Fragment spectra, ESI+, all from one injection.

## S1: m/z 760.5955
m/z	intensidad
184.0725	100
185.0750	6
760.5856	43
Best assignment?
Ion C42H83NO8P+, likely [M+H]+ of C42H82NO8P; structure open. A better scan would help confirm this. tR 342 s.
Assigned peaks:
184.0725 C5H15NO4P+
760.5856 C42H83NO8P+ precursor

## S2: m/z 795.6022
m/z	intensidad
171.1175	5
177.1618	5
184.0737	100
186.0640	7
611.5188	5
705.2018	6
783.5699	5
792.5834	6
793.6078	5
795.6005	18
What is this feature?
A weak lead: SM 40:5;O3, C45H83N2O7P, [M+H]+. tR 352 s.
Assigned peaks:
171.1175 C13H15+
795.6005 C45H84N2O7P+ precursor

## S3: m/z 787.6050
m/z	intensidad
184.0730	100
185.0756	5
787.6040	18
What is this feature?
Ion C43H84N2O8P+, likely [M+NH4]+ of C43H80NO8P; structure open. A better scan would help confirm this. tR 362 s.
Assigned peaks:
184.0730 C5H15NO4P+
787.6040 C43H84N2O8P+ precursor

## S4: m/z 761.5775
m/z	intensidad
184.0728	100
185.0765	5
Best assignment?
Best ion formula, uncertain: C41H82N2O8P+. tR 340 s.
Assigned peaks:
184.0728 C5H15NO4P+

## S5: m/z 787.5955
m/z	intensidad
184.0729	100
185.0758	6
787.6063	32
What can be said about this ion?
Ion C43H84N2O8P+, likely [M+NH4]+ of C43H80NO8P; structure open. A better scan would help confirm this. tR 364 s.
Assigned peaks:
184.0729 C5H15NO4P+

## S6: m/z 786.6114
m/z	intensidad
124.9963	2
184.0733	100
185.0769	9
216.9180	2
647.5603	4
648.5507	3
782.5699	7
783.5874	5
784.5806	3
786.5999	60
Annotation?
Best ion formula, uncertain: C44H85NO8P+. A better scan would help confirm this. tR 440 s.
Assigned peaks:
184.0733 C5H15NO4P+
786.5999 C44H85NO8P+ precursor

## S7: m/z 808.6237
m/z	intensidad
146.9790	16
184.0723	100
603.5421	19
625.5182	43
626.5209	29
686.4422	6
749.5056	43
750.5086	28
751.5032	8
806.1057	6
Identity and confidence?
Best ion formula, uncertain: C47H87NO7P+. tR 381 s.
Assigned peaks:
184.0723 C5H15NO4P+

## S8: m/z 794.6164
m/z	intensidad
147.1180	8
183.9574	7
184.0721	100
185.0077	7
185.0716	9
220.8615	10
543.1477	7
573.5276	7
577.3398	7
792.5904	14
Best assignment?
Ion C46H85NO7P+, likely [M+H]+ of C46H84NO7P; structure open. A better scan would help confirm this. tR 349 s.
Assigned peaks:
147.1180 C11H15+
184.0721 C5H15NO4P+
573.5276 C38H69O3+

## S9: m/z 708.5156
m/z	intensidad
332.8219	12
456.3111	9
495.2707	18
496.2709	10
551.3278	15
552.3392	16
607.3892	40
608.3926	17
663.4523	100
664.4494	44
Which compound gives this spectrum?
Tentative formulas, best first: C37H75NO9P+ (70% of fragment height). Mass differences fit C2H7N to 663.4523. tR 376 s.

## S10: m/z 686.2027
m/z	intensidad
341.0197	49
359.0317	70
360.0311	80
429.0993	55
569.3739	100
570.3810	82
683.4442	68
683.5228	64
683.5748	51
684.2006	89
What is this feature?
Likely siloxane background ion. A better scan would help confirm this. tR 428 s.

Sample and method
Species: Homo sapiens
Acquired on: maXis
Preparation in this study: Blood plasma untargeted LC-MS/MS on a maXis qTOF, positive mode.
Study design: Human blood plasma was collected over time after a dose of probe drugs (omeprazole, dextromethorphan, caffeine, midazolam) before and after antibiotic treatment to test how the gut microbiome affects drug metabolism. The data also serve to test ion identity networking.
Time: 480 min after dosing
Treatment: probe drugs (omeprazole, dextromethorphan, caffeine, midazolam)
Method: LC-MS/MS positive mode maXis
Clinical group: after antibiotics
Material: blood plasma
Dataset: INN - Drug Metabolism Blood
Keywords: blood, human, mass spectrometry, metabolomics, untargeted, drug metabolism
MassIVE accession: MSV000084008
